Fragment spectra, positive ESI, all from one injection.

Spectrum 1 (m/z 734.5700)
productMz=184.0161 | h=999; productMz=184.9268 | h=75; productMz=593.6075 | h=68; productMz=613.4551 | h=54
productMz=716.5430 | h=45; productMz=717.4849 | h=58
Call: Candidate ion formulas, none certain: C40H81NO8P+ 0.13. Elutes at 5404 s.

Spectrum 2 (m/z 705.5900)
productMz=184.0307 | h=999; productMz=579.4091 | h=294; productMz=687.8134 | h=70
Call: Candidate ion formulas, none certain: C39H82N2O6P+ 0.11. Elutes at 4800 s.

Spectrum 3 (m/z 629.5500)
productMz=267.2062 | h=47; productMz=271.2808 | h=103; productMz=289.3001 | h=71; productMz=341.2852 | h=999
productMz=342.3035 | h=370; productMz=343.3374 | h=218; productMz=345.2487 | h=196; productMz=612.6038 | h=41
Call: Ion formula probably C41H73O4+. Elutes at 5129 s.

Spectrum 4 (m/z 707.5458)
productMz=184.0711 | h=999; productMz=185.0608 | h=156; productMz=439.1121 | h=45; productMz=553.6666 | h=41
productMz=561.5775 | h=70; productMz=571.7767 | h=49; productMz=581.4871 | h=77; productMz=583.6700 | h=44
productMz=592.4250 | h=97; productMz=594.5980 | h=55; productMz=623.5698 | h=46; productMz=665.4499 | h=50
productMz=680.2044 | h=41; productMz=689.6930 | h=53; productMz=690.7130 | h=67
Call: Ion formula probably C41H76N2O5P+. Much of the strong signal is not assigned to this ion. Elutes at 5237 s.

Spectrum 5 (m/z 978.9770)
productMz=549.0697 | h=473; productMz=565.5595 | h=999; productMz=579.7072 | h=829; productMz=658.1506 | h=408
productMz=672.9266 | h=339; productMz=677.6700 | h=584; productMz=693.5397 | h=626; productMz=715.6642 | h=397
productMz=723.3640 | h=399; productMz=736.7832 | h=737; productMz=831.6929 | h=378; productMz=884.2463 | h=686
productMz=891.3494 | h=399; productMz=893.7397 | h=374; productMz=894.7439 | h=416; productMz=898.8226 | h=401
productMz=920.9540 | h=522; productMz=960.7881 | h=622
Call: Ion formula probably C63H128NO5+. Elutes at 4866 s.

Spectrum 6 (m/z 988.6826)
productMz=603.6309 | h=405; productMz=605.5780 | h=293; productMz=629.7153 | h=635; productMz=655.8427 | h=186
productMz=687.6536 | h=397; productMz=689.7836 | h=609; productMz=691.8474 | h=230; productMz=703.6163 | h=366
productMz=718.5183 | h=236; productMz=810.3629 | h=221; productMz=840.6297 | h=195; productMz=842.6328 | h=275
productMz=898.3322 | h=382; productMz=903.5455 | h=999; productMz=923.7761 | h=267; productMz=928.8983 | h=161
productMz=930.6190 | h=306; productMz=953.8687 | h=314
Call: Ion formula probably C53H99NO13P+. Elutes at 5312 s.

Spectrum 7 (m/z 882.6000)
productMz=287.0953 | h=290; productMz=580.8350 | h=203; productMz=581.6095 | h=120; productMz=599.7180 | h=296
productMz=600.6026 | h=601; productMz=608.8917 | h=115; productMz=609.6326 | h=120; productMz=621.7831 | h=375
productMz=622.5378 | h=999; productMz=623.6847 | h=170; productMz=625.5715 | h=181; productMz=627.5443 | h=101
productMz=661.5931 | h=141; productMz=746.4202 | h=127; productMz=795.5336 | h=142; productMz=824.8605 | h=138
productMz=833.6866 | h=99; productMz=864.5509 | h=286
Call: Ion formula probably C45H89NO13P+. Another ion of the same compound would help confirm this. Elutes at 5339 s.

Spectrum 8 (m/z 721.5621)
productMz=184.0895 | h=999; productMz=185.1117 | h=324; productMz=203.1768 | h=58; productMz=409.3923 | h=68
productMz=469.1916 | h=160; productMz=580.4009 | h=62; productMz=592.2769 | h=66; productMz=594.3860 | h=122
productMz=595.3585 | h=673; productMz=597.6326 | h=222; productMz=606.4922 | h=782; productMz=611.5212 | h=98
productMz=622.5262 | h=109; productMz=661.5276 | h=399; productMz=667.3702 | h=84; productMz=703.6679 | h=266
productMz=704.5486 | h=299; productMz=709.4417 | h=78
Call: Ion formula probably C42H78N2O5P+. A better scan would help confirm this. Elutes at 5127 s.

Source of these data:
Organism or sample type: Homo sapiens
Mass spectrometer: LTQ Orbitrap Velos
Preparation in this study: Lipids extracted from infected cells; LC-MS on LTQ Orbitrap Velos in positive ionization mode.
Run details: method: lipidomics, positive ionization, LTQ Orbitrap Velos; time: 48 h post-infection; treatment: mock infection; material: cells; dose: MOI 5; strain: 2B4
Data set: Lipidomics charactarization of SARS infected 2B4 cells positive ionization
Tags: proteomics
Accession: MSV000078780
